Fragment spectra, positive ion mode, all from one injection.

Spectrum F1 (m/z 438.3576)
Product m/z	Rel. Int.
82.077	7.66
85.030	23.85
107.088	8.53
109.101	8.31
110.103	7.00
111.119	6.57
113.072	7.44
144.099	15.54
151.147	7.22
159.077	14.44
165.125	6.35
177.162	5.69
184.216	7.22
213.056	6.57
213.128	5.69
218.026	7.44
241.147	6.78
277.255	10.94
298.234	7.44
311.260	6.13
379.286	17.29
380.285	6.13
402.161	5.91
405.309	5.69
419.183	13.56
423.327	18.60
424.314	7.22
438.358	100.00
Best ion formula, uncertain: C26H48NO4+. tR 6.3 min.

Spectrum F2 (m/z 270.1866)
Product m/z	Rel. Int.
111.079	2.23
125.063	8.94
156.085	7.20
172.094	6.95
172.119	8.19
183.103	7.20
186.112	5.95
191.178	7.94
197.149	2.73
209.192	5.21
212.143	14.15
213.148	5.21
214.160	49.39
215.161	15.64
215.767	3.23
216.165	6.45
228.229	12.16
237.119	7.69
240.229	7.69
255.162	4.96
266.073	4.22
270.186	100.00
Best ion formula, uncertain: C18H24NO+. A better scan would help confirm this. tR 6.4 min.

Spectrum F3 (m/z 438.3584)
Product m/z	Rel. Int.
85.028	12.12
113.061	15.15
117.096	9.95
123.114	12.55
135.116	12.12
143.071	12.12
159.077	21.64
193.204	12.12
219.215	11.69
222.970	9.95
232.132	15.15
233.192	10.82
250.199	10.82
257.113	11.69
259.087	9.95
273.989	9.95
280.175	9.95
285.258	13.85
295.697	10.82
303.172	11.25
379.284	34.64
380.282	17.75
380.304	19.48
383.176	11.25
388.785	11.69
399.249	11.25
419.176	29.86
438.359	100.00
Best ion formula, uncertain: C26H48NO4+. A better scan would help confirm this. tR 6.4 min.

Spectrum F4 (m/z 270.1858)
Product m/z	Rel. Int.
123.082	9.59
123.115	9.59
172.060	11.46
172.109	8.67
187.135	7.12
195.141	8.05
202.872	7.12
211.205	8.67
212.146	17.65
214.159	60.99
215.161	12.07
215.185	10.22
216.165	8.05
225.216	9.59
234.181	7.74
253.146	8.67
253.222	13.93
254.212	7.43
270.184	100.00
Best ion formula, uncertain: C18H24NO+. tR 6.4 min.

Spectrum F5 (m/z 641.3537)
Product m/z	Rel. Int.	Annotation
81.070	8.77	C6H9+
111.081	9.94	C7H11O+
131.087	10.82	C10H11+
163.110	9.06
184.072	22.22
225.146	10.82	C11H22NaO3+
241.125	9.36
243.236	9.36
248.115	10.82
287.148	9.36
291.117	9.06
303.148	9.65
316.251	9.06
347.170	8.77
371.224	11.40
376.183	9.65
421.271	13.16
435.348	9.65
453.341	10.82
556.476	8.77
561.396	100.00	C28H58NaO9+
562.401	32.45
563.401	14.62
621.400	9.65
621.460	10.24
638.445	10.53
639.323	13.75
639.410	54.39
Best ion formula, uncertain: C28H58NaO12S+. Another ion of the same compound would help confirm this. Estimated probability 0.69. tR 6.4 min.

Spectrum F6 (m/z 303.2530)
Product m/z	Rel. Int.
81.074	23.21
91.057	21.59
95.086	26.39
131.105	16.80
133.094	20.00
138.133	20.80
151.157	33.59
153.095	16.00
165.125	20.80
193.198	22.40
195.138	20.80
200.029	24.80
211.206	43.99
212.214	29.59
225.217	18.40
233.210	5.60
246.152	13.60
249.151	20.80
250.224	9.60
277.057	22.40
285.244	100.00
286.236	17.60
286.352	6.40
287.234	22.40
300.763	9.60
Tentatively the lipid MG 14:0 (C17H34O4, [M+H]+). Some main peaks are unassigned, so the spectrum may be mixed. tR 6.5 min.

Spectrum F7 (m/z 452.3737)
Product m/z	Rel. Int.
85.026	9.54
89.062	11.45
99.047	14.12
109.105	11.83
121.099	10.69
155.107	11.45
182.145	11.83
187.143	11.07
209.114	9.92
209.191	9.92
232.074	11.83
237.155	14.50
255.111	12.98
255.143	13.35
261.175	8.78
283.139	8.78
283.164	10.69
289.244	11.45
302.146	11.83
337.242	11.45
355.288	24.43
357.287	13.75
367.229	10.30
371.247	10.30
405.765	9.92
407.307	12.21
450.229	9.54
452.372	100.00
Best ion formula, uncertain: C27H50NO4+. tR 6.5 min.

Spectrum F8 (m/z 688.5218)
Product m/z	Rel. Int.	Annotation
97.098	9.14
105.072	9.14	C8H9+
117.094	8.57
131.080	9.43
133.085	15.71	C6H13O3+
135.102	16.58	C6H15O3+
176.154	9.14
177.088	8.86
177.113	18.01	C8H17O4+
178.094	9.72
207.109	8.57
221.141	16.86
227.127	16.58	C12H19O4+
247.149	9.43	C19H19+
257.248	14.28	C16H33O2+
301.277	13.43
395.291	9.14
499.307	10.00
525.336	8.86
553.506	8.86
607.273	10.28
646.251	9.43
662.886	9.14
668.446	8.86
669.461	12.29
671.499	15.71	C34H71O12+
672.494	10.86	C33H70NO12+
688.519	100.00	precursor
Best ion formula, uncertain: C34H74NO12+. Estimated probability 0.58. tR 6.6 min.

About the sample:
Organism or sample type: Homo sapiens
MS platform: maXis
Preparation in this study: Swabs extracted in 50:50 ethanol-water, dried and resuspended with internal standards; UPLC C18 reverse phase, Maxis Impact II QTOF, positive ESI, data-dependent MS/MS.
Sample: time: Week 9; clinical group: healthy; material: skin swab, armpit; method: reverse phase C18, positive ESI, Maxis Impact II
Study: Lululemon clothes study
Keywords: clothes, beauty
